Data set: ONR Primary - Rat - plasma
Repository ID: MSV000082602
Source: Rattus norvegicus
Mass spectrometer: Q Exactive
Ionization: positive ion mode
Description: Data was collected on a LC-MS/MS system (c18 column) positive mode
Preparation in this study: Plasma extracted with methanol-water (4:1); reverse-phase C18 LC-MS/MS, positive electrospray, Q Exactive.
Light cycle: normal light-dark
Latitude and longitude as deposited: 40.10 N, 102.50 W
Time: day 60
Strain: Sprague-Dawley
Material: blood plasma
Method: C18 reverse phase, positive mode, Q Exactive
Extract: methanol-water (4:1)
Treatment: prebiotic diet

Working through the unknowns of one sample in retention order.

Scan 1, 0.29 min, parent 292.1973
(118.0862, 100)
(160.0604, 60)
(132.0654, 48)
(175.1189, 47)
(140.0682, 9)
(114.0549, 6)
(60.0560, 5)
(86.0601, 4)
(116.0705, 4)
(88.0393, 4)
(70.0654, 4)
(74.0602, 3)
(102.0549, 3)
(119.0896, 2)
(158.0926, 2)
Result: No annotation.

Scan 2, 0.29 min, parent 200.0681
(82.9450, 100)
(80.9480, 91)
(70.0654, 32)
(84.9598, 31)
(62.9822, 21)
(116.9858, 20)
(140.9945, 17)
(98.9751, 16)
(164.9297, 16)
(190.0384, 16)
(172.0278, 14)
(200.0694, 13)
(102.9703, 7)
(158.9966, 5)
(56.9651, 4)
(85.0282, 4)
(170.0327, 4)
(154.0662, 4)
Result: Composition C7H15KNO3+; not identified further. Another ion of the same compound would help confirm this.

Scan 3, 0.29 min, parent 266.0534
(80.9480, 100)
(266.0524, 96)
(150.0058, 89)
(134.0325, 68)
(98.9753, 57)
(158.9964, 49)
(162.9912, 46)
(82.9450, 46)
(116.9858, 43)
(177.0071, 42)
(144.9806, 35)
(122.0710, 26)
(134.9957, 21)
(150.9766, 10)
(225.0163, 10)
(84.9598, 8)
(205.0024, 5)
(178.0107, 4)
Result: Composition C9H13KN3O4+; not identified further. Class: Pyrimidine nucleosides. Confidence 0.91.
Peaks:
- 266.0524 = C9H13KN3O4+ (precursor)
- 162.9912 = C5H4KN2O2+
- 158.9964 = C6H4KN2O+
- 150.0058 = C4H5KN3O+
- 134.9957 = C4H4KN2O+
- 122.0710 = C6H8N3+
- 116.9858 = C4H2KN2+

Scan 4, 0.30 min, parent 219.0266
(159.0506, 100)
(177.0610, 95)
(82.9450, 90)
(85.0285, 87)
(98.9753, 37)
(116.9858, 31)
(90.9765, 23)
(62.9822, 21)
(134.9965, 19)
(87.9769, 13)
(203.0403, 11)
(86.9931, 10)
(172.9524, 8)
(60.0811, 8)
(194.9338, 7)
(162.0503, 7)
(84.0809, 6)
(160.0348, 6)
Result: Small ions: 85.0285 C4H5O2+. Commonly read as 85.0285 (the acylcarnitine marker), though other structures fit.

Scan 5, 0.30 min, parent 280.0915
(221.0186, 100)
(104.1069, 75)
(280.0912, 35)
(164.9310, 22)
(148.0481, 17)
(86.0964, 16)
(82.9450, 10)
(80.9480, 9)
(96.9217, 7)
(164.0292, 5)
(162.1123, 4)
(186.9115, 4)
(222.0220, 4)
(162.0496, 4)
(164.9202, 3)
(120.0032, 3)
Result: Likely Glycero-3-phosphocholine, C[N+](C)(C)CCOP(=O)([O-])OCC(O)CO (C8H20NO6P, [M+Na]+). Confidence 0.86.
Chance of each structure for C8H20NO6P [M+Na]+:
- Glycero-3-phosphocholine, C[N+](C)(C)CCOP(=O)([O-])OCC(O)CO 0.86
- beta-glycerylphosphocholine, C[N+](C)(C)CCOP(=O)([O-])OC(CO)CO 0.03
- other 0.11
Peaks:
- 280.0912 = C8H20NNaO6P+ (precursor)
- 221.0186 = C5H11NaO6P+ from *CCOP(=O)([O-])OCC(O)CO
- 162.1123 = C7H16NO3+
- 104.1069 = C5H14NO+ choline
- 86.0964 = C5H12N+

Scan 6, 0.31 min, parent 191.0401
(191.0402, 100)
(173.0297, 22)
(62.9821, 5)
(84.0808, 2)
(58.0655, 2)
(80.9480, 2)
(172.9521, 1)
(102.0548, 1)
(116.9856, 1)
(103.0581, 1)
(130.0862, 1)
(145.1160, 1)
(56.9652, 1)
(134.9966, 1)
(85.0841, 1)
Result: Precursor loses H2O to 173.0297.

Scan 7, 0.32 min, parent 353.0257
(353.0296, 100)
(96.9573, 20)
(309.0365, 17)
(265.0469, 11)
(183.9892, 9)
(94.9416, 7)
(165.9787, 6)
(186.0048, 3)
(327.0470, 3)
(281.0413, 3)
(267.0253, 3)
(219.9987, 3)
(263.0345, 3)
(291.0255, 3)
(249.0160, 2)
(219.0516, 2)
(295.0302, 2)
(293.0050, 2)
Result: Probably not a sample metabolite as such: calcium adduct ion, CaC10H14N2O8Na+. Confidence 0.81.

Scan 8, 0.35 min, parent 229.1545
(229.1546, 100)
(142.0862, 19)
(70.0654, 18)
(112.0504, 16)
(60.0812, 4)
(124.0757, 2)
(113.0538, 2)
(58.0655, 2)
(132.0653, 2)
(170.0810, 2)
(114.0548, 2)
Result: Likely Tmap, CC(C(=O)N1CCCC1C(=O)[O-])[N+](C)(C)C (C11H21N2O3, [M]+). Confidence 0.71.
Chance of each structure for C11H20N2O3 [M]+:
- Tmap, CC(C(=O)N1CCCC1C(=O)[O-])[N+](C)(C)C 0.71
- other 0.29
Peaks:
- 229.1546 = C11H21N2O3+ (precursor)
- 170.0810 = C8H12NO3+ (C3H9N lost)
- 142.0862 = C7H12NO2+ (C4H9NO lost)
- 132.0653 = C5H10NO3+ (C6H11N lost)
- 124.0757 = C7H10NO+
- 70.0654 = C4H8N+ pyrrolinium (proline/pyrrolidine immonium)
- 60.0812 = C3H10N+ protonated trimethylamine
- 58.0655 = C3H8N+

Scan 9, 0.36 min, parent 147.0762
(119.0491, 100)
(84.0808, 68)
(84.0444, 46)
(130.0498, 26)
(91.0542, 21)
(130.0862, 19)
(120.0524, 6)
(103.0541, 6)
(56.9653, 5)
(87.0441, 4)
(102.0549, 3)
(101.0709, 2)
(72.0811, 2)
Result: Composition C5H11N2O3+; not identified further.

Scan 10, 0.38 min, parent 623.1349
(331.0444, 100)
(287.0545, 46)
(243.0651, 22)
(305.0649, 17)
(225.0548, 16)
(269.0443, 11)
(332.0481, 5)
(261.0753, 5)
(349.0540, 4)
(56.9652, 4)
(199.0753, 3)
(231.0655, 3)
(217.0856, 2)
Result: Candidate ion formulas, none certain: C26H27N2O16+ (score 0.32, explains 91%).

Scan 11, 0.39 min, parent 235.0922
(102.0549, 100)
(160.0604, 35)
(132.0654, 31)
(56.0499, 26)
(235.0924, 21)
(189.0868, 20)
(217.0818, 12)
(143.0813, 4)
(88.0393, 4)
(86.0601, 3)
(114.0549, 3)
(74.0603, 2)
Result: [M+H]+ of C8H14N2O6; a weak lead is Ethylenediaminetriacetic acid, O=C(O)CNCCN(CC(=O)O)CC(=O)O or something close to it. Class: Carboxylic acids and derivatives. Confidence 0.51.
Chance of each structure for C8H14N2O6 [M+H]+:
- Ethylenediaminetriacetic acid, O=C(O)CNCCN(CC(=O)O)CC(=O)O 0.41
- other 0.59
Peaks:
- 235.0924 = C8H15N2O6+ (precursor)
- 217.0818 = C8H13N2O5+ (H2O lost)
- 189.0868 = C7H13N2O4+ (CH2O2 lost)
- 160.0604 = C6H10NO4+ (C2H5NO2 lost)
- 143.0813 = C6H11N2O2+ (C2H4O4 lost)
- 132.0654 = C5H10NO3+
- 102.0549 = C4H8NO2+
- 56.0499 = C3H6N+

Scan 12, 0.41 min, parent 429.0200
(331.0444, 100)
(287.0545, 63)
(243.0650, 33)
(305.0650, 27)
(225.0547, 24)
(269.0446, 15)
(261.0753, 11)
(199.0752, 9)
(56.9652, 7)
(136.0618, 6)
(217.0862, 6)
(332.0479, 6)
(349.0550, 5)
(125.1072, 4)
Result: Precursor loses H3PO4 to 331.0444. Candidate ion formulas, none certain: C10H15N4O11P2+ (score 0.63, explains 85%). The first would be C10H14N4O11P2 as [M+H]+. Under C10H15N4O11P2+: fragment formulas: 349.0550 C10H14N4O8P+, 331.0444 C10H12N4O7P+, 305.0650 C9H14N4O6P+, 287.0545 C9H12N4O5P+, 269.0446 C7H15N2O5P2+, 261.0753 C8H14N4O4P+, 243.0650 C8H12N4O3P+, 125.1072 C7H13N2+.

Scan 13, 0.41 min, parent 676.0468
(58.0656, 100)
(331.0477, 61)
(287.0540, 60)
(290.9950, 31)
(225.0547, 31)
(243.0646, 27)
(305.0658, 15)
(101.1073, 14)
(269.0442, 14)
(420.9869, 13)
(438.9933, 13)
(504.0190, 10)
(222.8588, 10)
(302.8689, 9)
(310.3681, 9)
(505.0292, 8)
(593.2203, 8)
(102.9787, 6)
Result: Small ions: 101.1073 C5H13N2+, 58.0656 C3H8N+.

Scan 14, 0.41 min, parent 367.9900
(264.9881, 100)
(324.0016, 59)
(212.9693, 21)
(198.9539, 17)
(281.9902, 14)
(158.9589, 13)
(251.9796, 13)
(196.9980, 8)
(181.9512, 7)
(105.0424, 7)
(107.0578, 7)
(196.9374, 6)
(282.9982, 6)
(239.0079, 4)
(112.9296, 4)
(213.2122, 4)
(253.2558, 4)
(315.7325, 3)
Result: Probably not a sample metabolite as such: iron adduct ion, FeC9H14NO11+. Confidence 0.80.

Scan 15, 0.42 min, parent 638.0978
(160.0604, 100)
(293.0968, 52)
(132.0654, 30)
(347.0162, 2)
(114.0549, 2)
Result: Small ions: 160.0604 C6H10NO4+, 132.0654 C5H10NO3+.

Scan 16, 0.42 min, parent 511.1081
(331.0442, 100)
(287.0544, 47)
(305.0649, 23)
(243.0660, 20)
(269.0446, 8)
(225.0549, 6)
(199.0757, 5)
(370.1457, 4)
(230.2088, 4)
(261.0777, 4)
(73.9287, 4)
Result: Precursor loses C6H12O6 to 331.0442. Candidate ion formulas, none certain: C22H23O14+ (score 0.90, explains 81%). The first would be C22H22O14 as [M+H]+. Under C22H23O14+: fragments: 331.0442 C16H11O8+, 305.0649 C15H13O7+, 287.0544 C15H11O6+, 269.0446 C15H9O5+, 243.0660 C14H11O4+, 225.0549 C14H9O3+, 199.0757 C13H11O2+.

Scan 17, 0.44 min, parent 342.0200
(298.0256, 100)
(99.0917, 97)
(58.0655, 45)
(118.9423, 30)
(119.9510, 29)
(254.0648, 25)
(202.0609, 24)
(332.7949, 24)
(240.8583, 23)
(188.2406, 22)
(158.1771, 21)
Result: Small ions: 99.0917 C5H11N2+, 58.0655 C3H8N+.

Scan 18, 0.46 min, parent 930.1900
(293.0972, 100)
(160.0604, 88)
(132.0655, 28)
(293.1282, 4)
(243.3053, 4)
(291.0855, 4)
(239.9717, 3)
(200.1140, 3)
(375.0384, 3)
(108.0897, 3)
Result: Small ions: 160.0604 C6H10NO4+, 132.0655 C5H10NO3+.

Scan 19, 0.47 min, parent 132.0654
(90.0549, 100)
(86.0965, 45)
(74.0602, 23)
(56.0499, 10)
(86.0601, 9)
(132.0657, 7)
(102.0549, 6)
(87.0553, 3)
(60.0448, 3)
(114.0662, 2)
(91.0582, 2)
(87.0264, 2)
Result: Tentatively N-acetylalanine, CC(=O)NC(C)C(=O)O (C5H9NO3, [M+H]+). Class: Carboxylic acids and derivatives. Confidence 0.51.
Chance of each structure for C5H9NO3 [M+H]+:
- N-acetylalanine, CC(=O)NC(C)C(=O)O 0.51
- other 0.49
Peaks:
- 132.0657 = C5H10NO3+ (precursor)
- 102.0549 = C4H8NO2+ (CH2O lost)
- 90.0549 = C3H8NO2+ (C2H2O lost)
- 86.0601 = C4H8NO+ (CH2O2 lost)
- 74.0602 = C3H8NO+ (C2H2O2 lost)
- 56.0499 = C3H6N+ (C2H4O3 lost)

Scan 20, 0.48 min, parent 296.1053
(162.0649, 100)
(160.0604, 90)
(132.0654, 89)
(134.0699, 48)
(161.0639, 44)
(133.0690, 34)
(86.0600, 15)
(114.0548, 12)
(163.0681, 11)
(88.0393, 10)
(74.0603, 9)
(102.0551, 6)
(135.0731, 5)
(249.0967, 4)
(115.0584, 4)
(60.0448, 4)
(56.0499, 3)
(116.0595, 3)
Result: Small ions: 132.0654 C5H10NO3+, 114.0548 C5H8NO2+, 102.0551 C4H8NO2+, 88.0393 C3H6NO2+, 86.0600 C4H8NO+, 74.0603 C3H8NO+.

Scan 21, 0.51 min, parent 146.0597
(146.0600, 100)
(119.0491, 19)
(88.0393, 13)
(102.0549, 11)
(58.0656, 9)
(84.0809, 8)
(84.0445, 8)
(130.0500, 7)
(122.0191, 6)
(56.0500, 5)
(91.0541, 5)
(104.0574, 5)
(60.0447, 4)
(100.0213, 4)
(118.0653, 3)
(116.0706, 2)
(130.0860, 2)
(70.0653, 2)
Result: Tentative composition C9H8NO+. Possibly formed in the source.

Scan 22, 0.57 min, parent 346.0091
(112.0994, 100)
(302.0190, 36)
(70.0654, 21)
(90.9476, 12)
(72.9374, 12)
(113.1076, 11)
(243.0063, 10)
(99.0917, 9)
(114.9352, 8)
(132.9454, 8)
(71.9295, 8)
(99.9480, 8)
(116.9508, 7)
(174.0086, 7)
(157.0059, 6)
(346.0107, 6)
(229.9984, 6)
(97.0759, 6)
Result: Probably not a sample metabolite as such: iron adduct ion, FeC10H14N2O8+. Confidence 0.67.

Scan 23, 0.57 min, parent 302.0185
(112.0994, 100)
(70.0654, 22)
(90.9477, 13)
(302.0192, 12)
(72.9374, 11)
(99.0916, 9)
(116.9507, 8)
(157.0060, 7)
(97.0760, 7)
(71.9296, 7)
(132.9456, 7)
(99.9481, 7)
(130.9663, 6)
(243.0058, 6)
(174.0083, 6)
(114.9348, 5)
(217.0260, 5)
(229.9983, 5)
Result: Small ions: 99.0916 C5H11N2+, 97.0760 C5H9N2+, 70.0654 C4H8N+. Commonly read as 70.0654 (proline immonium), though other structures fit.

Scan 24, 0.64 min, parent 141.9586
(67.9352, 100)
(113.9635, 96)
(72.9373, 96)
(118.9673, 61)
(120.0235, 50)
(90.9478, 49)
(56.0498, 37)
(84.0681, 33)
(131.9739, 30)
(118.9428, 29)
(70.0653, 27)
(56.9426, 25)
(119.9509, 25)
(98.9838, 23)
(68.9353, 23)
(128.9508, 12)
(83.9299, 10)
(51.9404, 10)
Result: Reads as inorganic or metal-containing ion. Confidence 0.80.

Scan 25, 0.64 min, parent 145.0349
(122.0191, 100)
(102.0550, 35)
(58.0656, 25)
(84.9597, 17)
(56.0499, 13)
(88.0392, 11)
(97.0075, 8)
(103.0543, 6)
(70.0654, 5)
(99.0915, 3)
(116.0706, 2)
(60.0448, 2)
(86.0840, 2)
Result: Small ions: 88.0392 C3H6NO2+.
